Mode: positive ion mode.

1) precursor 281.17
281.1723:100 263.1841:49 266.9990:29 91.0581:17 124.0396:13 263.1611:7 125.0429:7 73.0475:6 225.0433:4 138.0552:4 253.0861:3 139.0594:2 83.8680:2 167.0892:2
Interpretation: Likely siloxane background ion. A better scan would help confirm this. Elutes at 3.0 min.

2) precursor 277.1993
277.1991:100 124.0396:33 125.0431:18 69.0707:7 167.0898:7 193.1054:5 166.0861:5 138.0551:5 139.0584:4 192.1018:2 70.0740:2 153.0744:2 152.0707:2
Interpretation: C17H26NO2+; most likely C17H25NO2 as [M+H]+. No structure assigned. The selected precursor is its M+1 isotope peak. Elutes at 3.3 min.

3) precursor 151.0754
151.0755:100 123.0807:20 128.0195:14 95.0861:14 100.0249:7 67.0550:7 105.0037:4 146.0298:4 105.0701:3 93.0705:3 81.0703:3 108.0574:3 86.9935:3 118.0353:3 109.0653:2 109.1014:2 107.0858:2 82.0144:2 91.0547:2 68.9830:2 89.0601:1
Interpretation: Fragments with one fitting formula: 123.0807 C8H11O+, 109.0653 C7H9O+, 107.0858 C8H11+, 105.0701 C8H9+, 95.0861 C7H11+, 93.0705 C7H9+, 91.0547 C7H7+, 81.0703 C6H9+. Elutes at 3.3 min.

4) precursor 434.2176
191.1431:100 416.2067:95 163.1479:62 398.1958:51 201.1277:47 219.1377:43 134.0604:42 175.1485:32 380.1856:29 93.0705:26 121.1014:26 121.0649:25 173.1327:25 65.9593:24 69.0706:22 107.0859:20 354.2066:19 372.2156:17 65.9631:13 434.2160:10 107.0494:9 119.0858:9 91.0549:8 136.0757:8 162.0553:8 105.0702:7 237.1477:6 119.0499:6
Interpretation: Fragments with one fitting formula: 173.1327 C13H17+, 136.0757 C8H10NO+, 121.1014 C9H13+, 121.0649 C8H9O+, 119.0858 C9H11+, 107.0859 C8H11+, 107.0494 C7H7O+, 105.0702 C8H9+, 93.0705 C7H9+. Elutes at 3.7 min.

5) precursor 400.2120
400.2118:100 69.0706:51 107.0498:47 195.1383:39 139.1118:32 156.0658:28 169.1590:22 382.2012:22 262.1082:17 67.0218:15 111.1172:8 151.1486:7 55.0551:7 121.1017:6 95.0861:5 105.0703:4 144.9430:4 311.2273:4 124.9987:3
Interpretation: Fragments with one fitting formula: 169.1590 C11H21O+, 156.0658 C7H10NO3+, 151.1486 C11H19+, 139.1118 C9H15O+, 121.1017 C9H13+, 111.1172 C8H15+, 107.0498 C7H7O+, 105.0703 C8H9+, 95.0861 C7H11+. Elutes at 4.1 min.

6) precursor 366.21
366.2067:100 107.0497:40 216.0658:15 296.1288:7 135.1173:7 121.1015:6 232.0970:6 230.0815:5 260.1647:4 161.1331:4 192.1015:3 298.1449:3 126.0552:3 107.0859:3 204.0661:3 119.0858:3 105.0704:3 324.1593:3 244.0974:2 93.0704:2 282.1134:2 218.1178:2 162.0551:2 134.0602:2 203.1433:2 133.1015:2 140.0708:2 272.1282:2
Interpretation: Fragments with one fitting formula: 161.1331 C12H17+, 135.1173 C10H15+, 126.0552 C6H8NO2+, 121.1015 C9H13+, 119.0858 C9H11+, 107.0859 C8H11+, 107.0497 C7H7O+, 105.0704 C8H9+, 93.0704 C7H9+. Elutes at 4.4 min.

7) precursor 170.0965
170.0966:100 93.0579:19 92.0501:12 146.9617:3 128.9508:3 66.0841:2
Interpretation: Fragments with one fitting formula: 92.0501 C6H6N+. Elutes at 6.4 min.

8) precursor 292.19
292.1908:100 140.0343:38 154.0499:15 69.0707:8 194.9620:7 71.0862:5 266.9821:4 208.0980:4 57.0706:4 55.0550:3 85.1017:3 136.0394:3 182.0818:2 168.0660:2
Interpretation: Fragments with one fitting formula: 168.0660 C8H10NO3+, 154.0499 C7H8NO3+, 140.0343 C6H6NO3+, 85.1017 C6H13+. Elutes at 7.1 min.

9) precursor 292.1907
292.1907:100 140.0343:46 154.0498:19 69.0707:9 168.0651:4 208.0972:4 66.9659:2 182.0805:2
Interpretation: Fragments with one fitting formula: 154.0498 C7H8NO3+, 140.0343 C6H6NO3+. Elutes at 7.5 min.

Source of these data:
Species: Epicoccum nigrum
Acquired on: Q Exactive Plus
Preparation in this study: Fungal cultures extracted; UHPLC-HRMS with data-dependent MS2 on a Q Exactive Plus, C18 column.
Method: UHPLC-HRMS ddMS2 C18 Q Exactive Plus
Dataset: environmental fungi dataset 01
Repository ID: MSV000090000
